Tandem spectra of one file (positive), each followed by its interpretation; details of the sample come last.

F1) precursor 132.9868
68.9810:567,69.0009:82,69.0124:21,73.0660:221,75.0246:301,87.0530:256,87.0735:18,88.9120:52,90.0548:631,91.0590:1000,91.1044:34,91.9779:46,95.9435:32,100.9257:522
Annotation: No formula scored well. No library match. Observed at 1.5 min.

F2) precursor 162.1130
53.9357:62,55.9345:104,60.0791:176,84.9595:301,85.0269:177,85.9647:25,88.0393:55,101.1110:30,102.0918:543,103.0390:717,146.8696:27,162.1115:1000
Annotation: Neutral losses: C3H9N to 103.0390, C2H4O2 to 102.0918. No formula scored well. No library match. Observed at 1.8 min.

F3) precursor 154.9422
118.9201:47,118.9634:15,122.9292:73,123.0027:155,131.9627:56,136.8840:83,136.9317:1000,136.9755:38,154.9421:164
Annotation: Likely inorganic or metal-containing ion. Estimated probability 0.80. Observed at 2.2 min.

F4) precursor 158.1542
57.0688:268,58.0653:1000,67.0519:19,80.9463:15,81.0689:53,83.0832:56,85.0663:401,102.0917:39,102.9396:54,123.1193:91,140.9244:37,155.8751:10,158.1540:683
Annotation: [M+H]+ of C9H19NO; best candidate, uncertain: 2,2,6,6-Tetramethyl-4-piperidinol, CC1(C)CC(O)CC(C)(C)N1. Estimated probability 0.62. Observed at 2.3 min.
Candidates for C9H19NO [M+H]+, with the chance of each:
- 2,2,6,6-Tetramethyl-4-piperidinol, CC1(C)CC(O)CC(C)(C)N1: 0.62
- 2,2,5,6-tetramethylpiperidin-4-ol, CC1NC(C)(C)CC(O)C1C: 0.03
- other: 0.35
Peak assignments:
- m/z 158.1540 precursor
- m/z 85.0663 C5H9O+ (loss of C4H11N)
- m/z 81.0689 C6H9+ (loss of C3H11NO)
- m/z 58.0653 C3H8N+
- m/z 57.0688 C4H9+

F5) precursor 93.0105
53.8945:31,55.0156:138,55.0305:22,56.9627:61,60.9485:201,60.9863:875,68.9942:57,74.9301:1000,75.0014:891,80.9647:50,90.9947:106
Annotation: Best ion formula, uncertain: C3H6ClO+. Some main peaks are unassigned, so the spectrum may be mixed. Observed at 2.5 min.

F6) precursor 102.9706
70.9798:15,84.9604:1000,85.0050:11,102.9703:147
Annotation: Likely inorganic or metal-containing ion. This scan alone may not settle the call. Estimated probability 0.77. Observed at 2.7 min.

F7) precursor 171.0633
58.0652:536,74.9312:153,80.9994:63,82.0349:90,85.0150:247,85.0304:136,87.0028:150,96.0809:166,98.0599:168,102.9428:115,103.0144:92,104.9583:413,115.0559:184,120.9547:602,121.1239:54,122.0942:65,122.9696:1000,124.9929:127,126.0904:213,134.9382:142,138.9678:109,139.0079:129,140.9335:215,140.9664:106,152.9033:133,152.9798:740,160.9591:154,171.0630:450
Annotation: Likely inorganic or metal-containing ion. This scan alone may not settle the call. Estimated probability 0.78. Observed at 3.0 min.

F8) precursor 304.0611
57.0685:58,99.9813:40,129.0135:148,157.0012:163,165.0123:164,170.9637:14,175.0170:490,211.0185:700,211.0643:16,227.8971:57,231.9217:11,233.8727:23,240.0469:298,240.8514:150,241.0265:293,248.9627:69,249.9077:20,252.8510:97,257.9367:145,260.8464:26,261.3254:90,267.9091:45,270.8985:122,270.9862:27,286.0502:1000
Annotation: Neutral losses: H2O to 286.0502, C5H7NO3 to 175.0170. No formula scored well. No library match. Observed at 3.0 min.

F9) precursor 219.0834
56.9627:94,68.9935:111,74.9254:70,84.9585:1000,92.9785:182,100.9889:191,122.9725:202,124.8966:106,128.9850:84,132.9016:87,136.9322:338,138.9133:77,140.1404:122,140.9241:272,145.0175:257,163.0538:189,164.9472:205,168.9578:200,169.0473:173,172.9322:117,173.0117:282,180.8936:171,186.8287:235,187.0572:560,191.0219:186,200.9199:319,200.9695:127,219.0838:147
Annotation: Neutral losses: CH4O to 187.0572. No formula scored well. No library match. Observed at 3.4 min.

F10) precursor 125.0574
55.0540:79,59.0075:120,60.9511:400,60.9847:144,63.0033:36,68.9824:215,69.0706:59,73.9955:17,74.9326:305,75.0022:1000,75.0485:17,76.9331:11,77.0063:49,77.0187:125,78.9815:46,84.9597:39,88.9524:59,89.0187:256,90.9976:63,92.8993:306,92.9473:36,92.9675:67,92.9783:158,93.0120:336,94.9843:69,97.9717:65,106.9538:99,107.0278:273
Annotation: No formula scored well. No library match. Observed at 3.8 min.

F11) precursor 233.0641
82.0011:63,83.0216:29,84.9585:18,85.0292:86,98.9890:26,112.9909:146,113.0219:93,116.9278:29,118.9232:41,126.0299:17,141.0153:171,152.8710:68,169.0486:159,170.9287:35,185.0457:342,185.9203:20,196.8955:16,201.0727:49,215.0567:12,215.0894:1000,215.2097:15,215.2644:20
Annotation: Neutral losses: CH2O2 + H2O to 169.0486. No formula scored well. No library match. Observed at 4.2 min.

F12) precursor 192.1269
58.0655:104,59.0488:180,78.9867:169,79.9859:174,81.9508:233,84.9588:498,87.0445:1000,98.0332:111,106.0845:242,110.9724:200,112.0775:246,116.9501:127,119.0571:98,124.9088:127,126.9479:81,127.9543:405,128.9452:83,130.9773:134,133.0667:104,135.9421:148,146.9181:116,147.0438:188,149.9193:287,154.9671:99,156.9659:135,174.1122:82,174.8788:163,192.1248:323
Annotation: No formula scored well. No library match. Observed at 4.2 min.

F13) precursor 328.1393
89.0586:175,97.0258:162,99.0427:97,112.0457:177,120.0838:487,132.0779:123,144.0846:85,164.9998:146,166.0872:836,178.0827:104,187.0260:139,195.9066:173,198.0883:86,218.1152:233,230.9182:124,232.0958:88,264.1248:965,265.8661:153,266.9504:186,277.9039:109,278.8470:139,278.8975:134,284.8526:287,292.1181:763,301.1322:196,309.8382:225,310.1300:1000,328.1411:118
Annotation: Ion C15H22NO7+, likely [M+H]+ of C15H21NO7; structure open. Estimated probability 0.87. Observed at 4.4 min.
Peak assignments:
- m/z 328.1411 precursor
- m/z 310.1300 C15H20NO6+ (loss of H2O)
- m/z 292.1181 C15H18NO5+ (loss of 2 H2O)
- m/z 264.1248 C14H18NO4+ (loss of CH2O2 + H2O)
- m/z 187.0260 C7H7O6+
- m/z 166.0872 C9H12NO2+

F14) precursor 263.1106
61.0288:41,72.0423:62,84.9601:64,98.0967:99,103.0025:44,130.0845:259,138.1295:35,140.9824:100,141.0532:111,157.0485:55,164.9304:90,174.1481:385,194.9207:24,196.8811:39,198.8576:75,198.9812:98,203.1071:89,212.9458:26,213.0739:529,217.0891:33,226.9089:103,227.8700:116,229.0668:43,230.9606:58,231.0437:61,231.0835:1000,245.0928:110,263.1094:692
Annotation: Neutral losses: CH4O to 231.0835. No formula scored well. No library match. Observed at 4.4 min.

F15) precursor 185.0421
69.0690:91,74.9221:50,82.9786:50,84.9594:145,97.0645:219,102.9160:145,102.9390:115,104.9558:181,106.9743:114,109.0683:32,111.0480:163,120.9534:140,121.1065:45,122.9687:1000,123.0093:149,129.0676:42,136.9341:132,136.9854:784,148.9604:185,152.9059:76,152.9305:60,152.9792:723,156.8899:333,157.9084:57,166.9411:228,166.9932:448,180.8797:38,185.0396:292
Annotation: Best ion formula, uncertain: C6H10NaO5+. This ion alone may not settle the call. Some main peaks are unassigned, so the spectrum may be mixed. Observed at 4.5 min.

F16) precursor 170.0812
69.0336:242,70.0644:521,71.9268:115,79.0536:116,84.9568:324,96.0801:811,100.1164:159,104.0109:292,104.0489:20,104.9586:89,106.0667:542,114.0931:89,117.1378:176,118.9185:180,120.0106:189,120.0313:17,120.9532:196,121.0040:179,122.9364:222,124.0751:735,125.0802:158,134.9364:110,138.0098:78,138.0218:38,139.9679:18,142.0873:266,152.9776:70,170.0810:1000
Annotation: Ion C8H12NO3+, likely [M+H]+ of C8H11NO3; structure open. Estimated probability 0.81. Observed at 4.9 min.
Peak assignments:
- m/z 170.0810 precursor
- m/z 142.0873 C7H12NO2+ (loss of CO)
- m/z 124.0751 C7H10NO+ (loss of CH2O2)
- m/z 114.0931 C6H12NO+ (loss of C2O2)
- m/z 106.0667 C7H8N+ (loss of CH2O2 + H2O)
- m/z 96.0801 C6H10N+ (loss of C2H2O3)
- m/z 79.0536 C6H7+ (loss of C2H5NO3)
- m/z 70.0644 C4H8N+
- m/z 69.0336 C4H5O+

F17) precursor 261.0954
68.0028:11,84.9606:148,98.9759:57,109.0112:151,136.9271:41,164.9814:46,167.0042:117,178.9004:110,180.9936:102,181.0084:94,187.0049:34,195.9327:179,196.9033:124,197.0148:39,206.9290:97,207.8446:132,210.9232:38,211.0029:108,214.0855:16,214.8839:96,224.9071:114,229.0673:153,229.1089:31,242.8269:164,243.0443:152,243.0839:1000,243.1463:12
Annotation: Neutral losses: H2O to 243.0839. Tentative formulas, best first: C15H17O2S+ (score 0.22, explains 24%); C9H18NaO7+ (score 0.19, explains 19%). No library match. Observed at 5.0 min.

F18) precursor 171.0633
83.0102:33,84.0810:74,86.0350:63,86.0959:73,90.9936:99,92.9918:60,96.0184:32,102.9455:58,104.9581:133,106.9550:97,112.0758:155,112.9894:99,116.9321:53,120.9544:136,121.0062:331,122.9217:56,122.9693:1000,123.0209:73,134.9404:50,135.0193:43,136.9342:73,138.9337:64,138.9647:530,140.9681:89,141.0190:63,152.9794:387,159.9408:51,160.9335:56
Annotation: Likely inorganic or metal-containing ion. Estimated probability 0.80. Observed at 5.4 min.

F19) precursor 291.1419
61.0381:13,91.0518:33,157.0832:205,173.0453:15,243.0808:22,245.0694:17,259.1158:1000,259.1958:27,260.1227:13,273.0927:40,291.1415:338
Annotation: Best ion formula, uncertain: C11H24NaO7+. Estimated probability 0.58. Observed at 5.5 min.
Peak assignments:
- m/z 291.1415 precursor
- m/z 259.1158 C10H20NaO6+ (loss of CH4O)
- m/z 157.0832 C6H14NaO3+

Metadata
Sample origin: Mus musculus
MS platform: 6545 Q-TOF LC/MS
Study design: Bronchoalveolar lavage fluid from mice with or without induced acute respiratory distress syndrome (ARDS) was profiled by untargeted metabolomics. ARDS mice were treated with engineered extracellular vesicles carrying IL10 or IL4, compared with LPS-only and sham groups and healthy controls.
Extract: chloroform-methanol-water (1:3:1)
Material: bronchoalveolar lavage fluid
Treatment: LPS ARDS plus IL10 engineered EVs
Latitude and longitude as deposited: 40.00 N, 83.02 W
Health: ARDS model
Data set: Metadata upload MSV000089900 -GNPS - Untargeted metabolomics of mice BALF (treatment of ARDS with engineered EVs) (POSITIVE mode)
